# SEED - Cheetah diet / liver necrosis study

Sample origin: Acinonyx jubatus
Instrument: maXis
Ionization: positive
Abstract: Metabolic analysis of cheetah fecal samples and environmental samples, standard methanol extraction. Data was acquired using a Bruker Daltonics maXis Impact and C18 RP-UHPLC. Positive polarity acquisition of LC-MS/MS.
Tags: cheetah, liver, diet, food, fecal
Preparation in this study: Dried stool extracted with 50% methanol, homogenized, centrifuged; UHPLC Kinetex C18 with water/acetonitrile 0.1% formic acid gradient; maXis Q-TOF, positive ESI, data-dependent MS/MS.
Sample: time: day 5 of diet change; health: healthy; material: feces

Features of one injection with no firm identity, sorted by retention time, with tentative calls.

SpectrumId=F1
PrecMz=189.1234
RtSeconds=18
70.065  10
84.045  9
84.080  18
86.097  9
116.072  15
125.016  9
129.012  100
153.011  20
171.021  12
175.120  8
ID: Ion formula probably C8H17N2O3+. Much of the strong signal is not assigned to this ion.

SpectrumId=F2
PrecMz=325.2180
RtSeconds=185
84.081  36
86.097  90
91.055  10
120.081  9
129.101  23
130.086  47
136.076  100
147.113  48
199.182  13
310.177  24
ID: Small ions: 120.081 C8H10N+, 86.097 C5H12N+, 84.081 C5H10N+. Often a marker: 86.097 (leucine or isoleucine immonium), 84.081 (lysine or pipecolate immonium); isomers are possible.

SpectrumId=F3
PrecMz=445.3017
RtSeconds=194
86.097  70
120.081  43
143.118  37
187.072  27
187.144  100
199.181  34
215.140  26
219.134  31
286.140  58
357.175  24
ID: Ion formula probably C21H41N4O6+. Confidence 0.52.
Annotated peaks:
286.140 = C12H20N3O5+
219.134 = C9H19N2O4+
215.140 = C10H19N2O3+
199.181 = C11H23N2O+
187.144 = C9H19N2O2+
187.072 = C7H11N2O4+
143.118 = C7H15N2O+
120.081 = C8H10N+
86.097 = C5H12N+

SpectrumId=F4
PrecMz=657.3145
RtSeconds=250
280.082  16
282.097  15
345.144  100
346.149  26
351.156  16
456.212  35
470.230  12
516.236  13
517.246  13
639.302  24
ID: Ion formula probably C33H45N4O10+. This ion alone may not settle the call. Confidence 0.61.
Annotated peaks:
639.302 = C33H43N4O9+ (H2O lost)
516.236 = C26H34N3O8+
456.212 = C24H30N3O6+
351.156 = C17H23N2O6+
345.144 = C18H21N2O5+
282.097 = C13H16NO6+
280.082 = C13H14NO6+

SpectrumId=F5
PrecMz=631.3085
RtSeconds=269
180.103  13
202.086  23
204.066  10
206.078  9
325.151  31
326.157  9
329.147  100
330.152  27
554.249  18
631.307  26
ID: Ion formula probably C33H44N4NaO7+. Confidence 0.51.
Chance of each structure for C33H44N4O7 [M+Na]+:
CCC1=C(C)C(Cc2[nH]c(Cc3[nH]c(CC4NC(=O)C(C)=C4CCO)c(C)c3CCC(=O)O)c(CCC(=O)O)c2C)NC1=O: 0.25
other: 0.75
Annotated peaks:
631.307 = precursor
326.157 = C14H25NNaO6+
325.151 = C14H21N4O5+
206.078 = C6H12N3O5+
204.066 = C11H10NO3+
202.086 = C12H12NO2+
180.103 = C10H14NO2+

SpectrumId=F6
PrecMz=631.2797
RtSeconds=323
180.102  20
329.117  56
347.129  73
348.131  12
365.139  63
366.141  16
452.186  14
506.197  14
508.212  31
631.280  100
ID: Formula candidates: C39H39N2O6+ (96% of fragment height); C31H43N4O8S+ (100% of fragment height).

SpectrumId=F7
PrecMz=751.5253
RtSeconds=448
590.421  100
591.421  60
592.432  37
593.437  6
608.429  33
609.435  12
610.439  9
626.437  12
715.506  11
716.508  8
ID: Formula candidates: C38H76N2O10P+ (100% of fragment height). Losses from the precursor: 2 H2O to 715.506.
